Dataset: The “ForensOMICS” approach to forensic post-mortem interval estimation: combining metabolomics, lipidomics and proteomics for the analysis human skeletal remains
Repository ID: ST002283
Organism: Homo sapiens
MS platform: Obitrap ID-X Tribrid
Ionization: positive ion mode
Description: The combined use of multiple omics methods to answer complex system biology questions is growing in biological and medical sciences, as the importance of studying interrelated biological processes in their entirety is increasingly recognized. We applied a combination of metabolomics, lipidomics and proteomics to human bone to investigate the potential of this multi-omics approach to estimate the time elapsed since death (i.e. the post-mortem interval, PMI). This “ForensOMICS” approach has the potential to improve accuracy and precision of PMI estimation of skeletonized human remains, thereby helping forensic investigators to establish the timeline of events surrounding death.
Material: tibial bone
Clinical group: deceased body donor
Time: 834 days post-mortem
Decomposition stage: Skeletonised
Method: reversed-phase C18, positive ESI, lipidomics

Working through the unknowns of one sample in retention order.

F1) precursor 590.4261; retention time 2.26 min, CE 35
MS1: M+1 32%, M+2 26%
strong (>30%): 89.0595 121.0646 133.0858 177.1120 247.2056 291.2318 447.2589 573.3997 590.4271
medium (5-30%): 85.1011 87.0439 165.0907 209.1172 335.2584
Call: Tentatively CCCCCCCCCc1ccc(OCCOCCOCCOCCOCCOCCOCCOCCO)cc1 or a related isomer (C31H56O9, [M+NH4]+). Class: Phenol ethers.
Structure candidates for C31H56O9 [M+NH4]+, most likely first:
CCCCCCCCCc1ccc(OCCOCCOCCOCCOCCOCCOCCOCCO)cc1 (0.42)
CCCCCCC(C)(C)c1ccc(OCCOCCOCCOCCOCCOCCOCCOCCO)cc1 (0.07)
CCC(C)CCC(CC)c1ccc(OCCOCCOCCOCCOCCOCCOCCOCCO)cc1 (0.03)
other (0.48)
Peak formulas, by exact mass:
590.4271 C31H60NO9+ precursor
573.3997 C31H57O9+ (NH3 lost)
447.2589 C22H39O9+ (C9H21N lost)
291.2318 C19H31O2+
247.2056 C17H27O+
209.1172 C12H17O3+
165.0907 C10H13O2+
121.0646 C8H9O+
87.0439 C4H7O2+
85.1011 C6H13+

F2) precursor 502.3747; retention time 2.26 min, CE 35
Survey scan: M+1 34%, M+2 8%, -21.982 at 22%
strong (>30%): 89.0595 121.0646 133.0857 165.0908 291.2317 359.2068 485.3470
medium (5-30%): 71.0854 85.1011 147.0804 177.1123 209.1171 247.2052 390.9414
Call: Tentatively CCCCCCCCCc1ccc(OCCOCCOCCOCCOCCOCCO)cc1 or a related isomer (C27H48O7, [M+NH4]+). Class: Benzene and substituted derivatives.
Structure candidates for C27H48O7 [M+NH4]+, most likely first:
CCCCCCC(C)(C)c1ccc(OCCOCCOCCOCCOCCOCCO)cc1 (0.21)
CCCCCCCCCc1ccc(OCCOCCOCCOCCOCCOCCO)cc1 (0.14)
other (0.65)
Peak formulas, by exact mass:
485.3470 C27H49O7+ (NH3 lost)
359.2068 C18H31O7+ (C9H21N lost)
247.2052 C17H27O+
209.1171 C12H17O3+
165.0908 C10H13O2+
147.0804 C10H11O+
121.0646 C8H9O+
85.1011 C6H13+
71.0854 C5H11+

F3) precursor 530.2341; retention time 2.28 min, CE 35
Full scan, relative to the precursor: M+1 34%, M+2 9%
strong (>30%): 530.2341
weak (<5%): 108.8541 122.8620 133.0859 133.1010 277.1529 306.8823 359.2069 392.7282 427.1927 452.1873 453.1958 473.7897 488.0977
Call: Losses from the precursor: C6H6 to 452.1873. Candidate ion formulas, none certain: C19H42NNaO12P+ (60% of fragment height).

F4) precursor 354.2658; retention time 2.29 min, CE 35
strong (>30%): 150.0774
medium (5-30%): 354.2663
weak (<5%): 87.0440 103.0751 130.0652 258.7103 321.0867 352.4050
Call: Likely formula C21H32N5 ([M]+, ion C21H32N5+). This scan alone may not settle the call.
Structure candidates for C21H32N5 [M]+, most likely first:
CC(C)=CCCC(C)=CCCC(C)=CCn1c[n+](C)c2ncnc(N)c21 (0.35)
other (0.65)
Peak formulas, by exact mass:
354.2663 C21H32N5+ precursor
150.0774 C6H8N5+

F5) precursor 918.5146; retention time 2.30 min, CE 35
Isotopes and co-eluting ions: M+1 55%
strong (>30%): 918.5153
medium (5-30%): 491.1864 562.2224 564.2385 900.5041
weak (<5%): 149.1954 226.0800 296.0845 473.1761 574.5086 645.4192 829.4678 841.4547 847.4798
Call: Tentatively Verucopeptin, CCC(C)CC(C)CC(C)C=C(C)C1OC(O)(C(C)(O)C(=O)NC2C(=O)N3NCCCC3C(=O)N(O)CC(=O)N(C)CC(=O)NCC(=O)N(C)CC(=O)OC2C(C)C)CCC1OC or a related isomer (C43H73N7O13, [M+Na]+).
Structure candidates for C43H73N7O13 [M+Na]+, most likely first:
Verucopeptin, CCC(C)CC(C)CC(C)C=C(C)C1OC(O)(C(C)(O)C(=O)NC2C(=O)N3NCCCC3C(=O)N(O)CC(=O)N(C)CC(=O)NCC(=O)N(C)CC(=O)OC2C(C)C)CCC1OC (0.41)
CCC(C)CC(C)CC(C)C=C(C)C(O)C(CCC(=O)C(C)(O)C(=O)N1C(=O)CN(C)C(=O)CNC(=O)CN(C)C(=O)CN(O)C(=O)C2CCCNN2C(=O)C1C(O)C(C)C)OC (0.08)
other (0.51)
Peak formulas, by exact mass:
918.5153 C43H73N7NaO13+ precursor
900.5041 C43H71N7NaO12+ (H2O lost)
841.4547 C42H66N4NaO12+ (CH7N3O lost)

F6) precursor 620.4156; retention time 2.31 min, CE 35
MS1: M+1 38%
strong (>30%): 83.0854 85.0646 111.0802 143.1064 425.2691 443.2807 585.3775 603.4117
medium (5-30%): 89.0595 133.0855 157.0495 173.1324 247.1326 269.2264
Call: Best ion formula, uncertain: C35H58NO8+. This ion alone may not settle the call.
Peak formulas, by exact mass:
603.4117 C35H57NO7+•
585.3775 C35H53O7+ (H2O + NH3 lost)
269.2264 C20H29+
247.1326 C15H19O3+
173.1324 C13H17+
157.0495 C7H9O4+
143.1064 C8H15O2+
111.0802 C7H11O+
85.0646 C5H9O+
83.0854 C6H11+

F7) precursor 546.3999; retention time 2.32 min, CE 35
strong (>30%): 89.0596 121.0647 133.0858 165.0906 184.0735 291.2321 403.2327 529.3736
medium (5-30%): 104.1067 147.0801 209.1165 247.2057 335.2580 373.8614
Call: Losses from the precursor: NH3 to 529.3736. By mass alone: 121.0647 C8H9O+, 104.1067 C5H14NO+, 89.0596 C4H9O2+. Commonly read as 104.1067 (choline), 89.0596 (polyethylene glycol unit), though other structures fit.

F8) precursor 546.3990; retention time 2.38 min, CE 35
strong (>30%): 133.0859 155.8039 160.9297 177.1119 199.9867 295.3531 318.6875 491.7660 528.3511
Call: Best ion formula, uncertain: C29H56NO8+. This scan alone may not settle the call.
